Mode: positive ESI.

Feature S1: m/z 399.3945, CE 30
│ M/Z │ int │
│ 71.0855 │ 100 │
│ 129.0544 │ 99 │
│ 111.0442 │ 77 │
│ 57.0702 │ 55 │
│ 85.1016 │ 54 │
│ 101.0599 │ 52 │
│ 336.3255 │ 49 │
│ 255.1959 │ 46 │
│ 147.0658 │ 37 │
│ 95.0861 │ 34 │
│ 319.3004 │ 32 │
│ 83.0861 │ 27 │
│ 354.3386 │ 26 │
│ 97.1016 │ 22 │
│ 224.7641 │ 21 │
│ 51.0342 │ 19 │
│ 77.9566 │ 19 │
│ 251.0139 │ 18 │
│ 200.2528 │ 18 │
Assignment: By mass alone: 147.0658 C6H11O4+, 129.0544 C6H9O3+, 111.0442 C6H7O2+, 101.0599 C5H9O2+, 97.1016 C7H13+, 95.0861 C7H11+, 85.1016 C6H13+, 83.0861 C6H11+, 71.0855 C5H11+, 57.0702 C4H9+. No confident formula. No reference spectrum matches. Retention time: 21.4 min.

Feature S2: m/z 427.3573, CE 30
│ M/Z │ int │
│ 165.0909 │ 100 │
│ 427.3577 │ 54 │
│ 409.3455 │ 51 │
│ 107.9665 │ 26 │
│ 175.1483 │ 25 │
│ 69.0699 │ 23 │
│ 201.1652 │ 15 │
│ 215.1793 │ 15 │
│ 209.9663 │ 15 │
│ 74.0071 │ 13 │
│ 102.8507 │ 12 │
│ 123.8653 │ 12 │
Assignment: C29H47O2+; most likely C29H46O2 as [M+H]+. No structure assigned. Retention time: 21.5 min.
Assigned peaks: 69.0699 C5H9+; 165.0909 C10H13O2+; 175.1483 C13H19+; 215.1793 C16H23+; 427.3577 C29H47O2+ (precursor)

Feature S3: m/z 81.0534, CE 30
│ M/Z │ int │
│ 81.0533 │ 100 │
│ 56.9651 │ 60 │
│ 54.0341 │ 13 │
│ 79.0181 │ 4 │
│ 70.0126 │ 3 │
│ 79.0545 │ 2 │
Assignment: No confident formula. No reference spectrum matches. The spectrum may be mixed. Retention time: 21.5 min.

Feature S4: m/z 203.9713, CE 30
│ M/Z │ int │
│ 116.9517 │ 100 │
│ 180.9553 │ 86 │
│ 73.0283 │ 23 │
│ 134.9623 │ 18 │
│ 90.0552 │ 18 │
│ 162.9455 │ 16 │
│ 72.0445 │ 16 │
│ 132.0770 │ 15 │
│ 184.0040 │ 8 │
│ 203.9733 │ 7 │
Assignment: Likely inorganic or metal-containing ion. Retention time: 21.5 min.

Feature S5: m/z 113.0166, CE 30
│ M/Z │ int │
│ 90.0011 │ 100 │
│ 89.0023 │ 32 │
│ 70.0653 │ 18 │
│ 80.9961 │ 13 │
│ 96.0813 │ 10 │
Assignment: No confident formula. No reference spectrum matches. The spectrum may be mixed. Retention time: 21.5 min.

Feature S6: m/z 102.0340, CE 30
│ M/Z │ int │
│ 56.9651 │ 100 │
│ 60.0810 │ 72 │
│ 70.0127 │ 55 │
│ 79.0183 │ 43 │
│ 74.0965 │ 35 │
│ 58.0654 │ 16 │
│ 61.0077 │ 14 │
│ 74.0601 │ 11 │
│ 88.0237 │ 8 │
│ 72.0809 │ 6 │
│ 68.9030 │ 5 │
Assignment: No confident formula. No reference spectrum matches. Retention time: 21.5 min.

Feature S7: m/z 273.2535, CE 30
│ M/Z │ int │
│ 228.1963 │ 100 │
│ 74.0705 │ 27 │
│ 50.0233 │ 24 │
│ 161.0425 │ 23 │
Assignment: Best ion formula, uncertain: C15H33N2O2+. Retention time: 21.7 min.
Assigned peaks: 228.1963 C13H26NO2+ (loss of C2H7N)

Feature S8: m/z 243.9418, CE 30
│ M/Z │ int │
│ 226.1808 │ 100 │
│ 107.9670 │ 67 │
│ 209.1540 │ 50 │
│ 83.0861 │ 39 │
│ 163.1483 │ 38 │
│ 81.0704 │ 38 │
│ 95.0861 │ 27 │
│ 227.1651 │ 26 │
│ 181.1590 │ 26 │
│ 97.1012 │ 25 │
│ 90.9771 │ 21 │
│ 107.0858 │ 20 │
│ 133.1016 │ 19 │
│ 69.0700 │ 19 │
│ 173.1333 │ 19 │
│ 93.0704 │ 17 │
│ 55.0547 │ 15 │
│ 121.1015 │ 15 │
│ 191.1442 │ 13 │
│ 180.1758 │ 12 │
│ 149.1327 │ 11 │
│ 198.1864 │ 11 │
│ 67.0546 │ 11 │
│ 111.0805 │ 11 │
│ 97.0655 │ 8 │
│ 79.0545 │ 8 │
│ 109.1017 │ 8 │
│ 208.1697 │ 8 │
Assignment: No confident formula. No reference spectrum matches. The spectrum may be mixed. Retention time: 22.4 min.

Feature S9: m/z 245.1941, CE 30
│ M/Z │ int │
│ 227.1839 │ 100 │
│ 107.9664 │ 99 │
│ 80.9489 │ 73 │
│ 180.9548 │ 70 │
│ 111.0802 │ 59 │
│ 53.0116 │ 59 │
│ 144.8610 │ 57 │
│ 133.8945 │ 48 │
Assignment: Best ion formula, uncertain: C13H26NO3+. What was isolated is the M+1 isotope of that ion. Retention time: 22.4 min.

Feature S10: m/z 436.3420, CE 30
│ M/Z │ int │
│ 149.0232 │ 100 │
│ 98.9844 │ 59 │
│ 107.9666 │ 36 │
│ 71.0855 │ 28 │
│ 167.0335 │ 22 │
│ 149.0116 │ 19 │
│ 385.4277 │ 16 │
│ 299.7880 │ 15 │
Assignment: Tentatively Diisononyl phthalate, CC(C)CCCCCCOC(=O)c1ccccc1C(=O)OCCCCCCC(C)C or a related isomer (C26H42O4, [M+NH4]+). Class: Benzene and substituted derivatives. Retention time: 22.6 min.
Candidates for C26H42O4 [M+NH4]+, with the chance of each: Diisononyl phthalate, CC(C)CCCCCCOC(=O)c1ccccc1C(=O)OCCCCCCC(C)C 53%; Dinonyl phthalate, CCCCCCCCCOC(=O)c1ccccc1C(=O)OCCCCCCCCC 5%; Octyl decyl phthalate, CCCCCCCCCCOC(=O)c1ccccc1C(=O)OCCCCCCCC 4%; other 38%
Assigned peaks: 71.0855 C5H11+; 149.0232 C8H5O3+; 167.0335 C8H7O4+

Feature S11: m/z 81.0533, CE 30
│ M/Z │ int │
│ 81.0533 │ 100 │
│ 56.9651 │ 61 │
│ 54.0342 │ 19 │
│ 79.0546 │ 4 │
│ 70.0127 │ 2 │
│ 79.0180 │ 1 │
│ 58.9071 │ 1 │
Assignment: No confident formula. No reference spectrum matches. The spectrum may be mixed. Retention time: 22.7 min.

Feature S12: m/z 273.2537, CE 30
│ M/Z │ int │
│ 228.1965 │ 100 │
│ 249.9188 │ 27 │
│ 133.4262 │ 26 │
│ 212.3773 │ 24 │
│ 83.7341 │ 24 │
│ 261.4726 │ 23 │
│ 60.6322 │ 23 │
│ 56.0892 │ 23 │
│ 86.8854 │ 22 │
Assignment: Best ion formula, uncertain: C15H33N2O2+. Much of the strong signal is not assigned to this ion. Retention time: 22.9 min.

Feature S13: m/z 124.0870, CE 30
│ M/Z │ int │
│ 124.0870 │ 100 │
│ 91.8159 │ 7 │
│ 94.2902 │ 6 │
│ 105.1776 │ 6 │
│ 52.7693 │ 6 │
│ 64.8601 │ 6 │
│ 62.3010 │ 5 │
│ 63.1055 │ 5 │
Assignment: The ion is C6H10N3+. Another ion of the same compound would help confirm this. Retention time: 23.0 min.

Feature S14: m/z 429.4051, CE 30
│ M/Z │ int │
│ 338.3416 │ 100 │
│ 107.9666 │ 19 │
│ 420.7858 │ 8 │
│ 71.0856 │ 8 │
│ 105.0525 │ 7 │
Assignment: Best ion formula, uncertain: C25H53N2O3+. Retention time: 23.3 min.
Assigned peaks: 71.0856 C5H11+; 338.3416 C22H44NO+ (loss of C3H9NO2)

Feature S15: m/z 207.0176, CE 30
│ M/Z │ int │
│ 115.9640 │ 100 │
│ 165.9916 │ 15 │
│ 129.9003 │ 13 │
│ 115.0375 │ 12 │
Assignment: Likely inorganic or metal-containing ion. Retention time: 23.4 min.

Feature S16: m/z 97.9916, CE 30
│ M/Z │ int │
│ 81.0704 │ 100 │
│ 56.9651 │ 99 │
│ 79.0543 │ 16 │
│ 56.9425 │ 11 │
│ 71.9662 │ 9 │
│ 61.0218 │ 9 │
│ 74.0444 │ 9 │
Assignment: No confident formula. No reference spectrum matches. The spectrum may be mixed. Retention time: 23.5 min.

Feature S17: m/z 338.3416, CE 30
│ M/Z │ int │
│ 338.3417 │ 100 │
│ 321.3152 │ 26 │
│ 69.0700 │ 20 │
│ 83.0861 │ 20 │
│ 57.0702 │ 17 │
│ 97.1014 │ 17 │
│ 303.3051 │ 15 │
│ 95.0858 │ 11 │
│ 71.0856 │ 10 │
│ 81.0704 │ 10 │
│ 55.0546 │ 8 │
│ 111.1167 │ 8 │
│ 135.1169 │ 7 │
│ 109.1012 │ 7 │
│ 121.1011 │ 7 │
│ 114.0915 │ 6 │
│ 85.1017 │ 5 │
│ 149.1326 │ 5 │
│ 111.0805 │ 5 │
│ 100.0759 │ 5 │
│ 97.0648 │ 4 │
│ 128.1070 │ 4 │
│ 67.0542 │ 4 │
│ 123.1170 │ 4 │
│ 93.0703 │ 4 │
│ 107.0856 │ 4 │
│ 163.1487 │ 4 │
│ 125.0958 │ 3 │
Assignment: C22H44NO+; most likely C22H43NO as [M+H]+. No structure assigned. Class: Fatty Acyls. Retention time: 23.6 min.
Assigned peaks: 55.0546 C4H7+; 57.0702 C4H9+; 67.0542 C5H7+; 69.0700 C5H9+; 71.0856 C5H11+; 81.0704 C6H9+; 83.0861 C6H11+; 85.1017 C6H13+; 93.0703 C7H9+; 95.0858 C7H11+; 97.0648 C6H9O+; 97.1014 C7H13+; 100.0759 C5H10NO+; 107.0856 C8H11+; 109.1012 C8H13+; 111.0805 C7H11O+; 111.1167 C8H15+; 114.0915 C6H12NO+; 121.1011 C9H13+; 123.1170 C9H15+; 125.0958 C8H13O+; 128.1070 C7H14NO+; 135.1169 C10H15+; 149.1326 C11H17+; 163.1487 C12H19+; 303.3051 C22H39+ (loss of H2O + NH3); 321.3152 C22H41O+ (loss of NH3); 338.3417 C22H44NO+ (precursor)

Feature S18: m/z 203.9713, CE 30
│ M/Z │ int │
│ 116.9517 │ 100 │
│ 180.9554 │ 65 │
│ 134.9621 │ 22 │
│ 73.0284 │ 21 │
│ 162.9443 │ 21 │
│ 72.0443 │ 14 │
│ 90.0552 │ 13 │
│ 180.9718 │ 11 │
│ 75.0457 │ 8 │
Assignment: Likely inorganic or metal-containing ion. Retention time: 23.7 min.

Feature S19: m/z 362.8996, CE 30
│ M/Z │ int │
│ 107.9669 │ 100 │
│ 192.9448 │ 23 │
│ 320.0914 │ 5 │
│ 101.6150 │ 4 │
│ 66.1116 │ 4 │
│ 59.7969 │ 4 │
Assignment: Probably not a sample metabolite as such: salt cluster ion, N4O12Na5+. A better scan would help confirm this. Retention time: 23.7 min.

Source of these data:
Instrument: Thermo Q Exactive Orbitrap
Sample: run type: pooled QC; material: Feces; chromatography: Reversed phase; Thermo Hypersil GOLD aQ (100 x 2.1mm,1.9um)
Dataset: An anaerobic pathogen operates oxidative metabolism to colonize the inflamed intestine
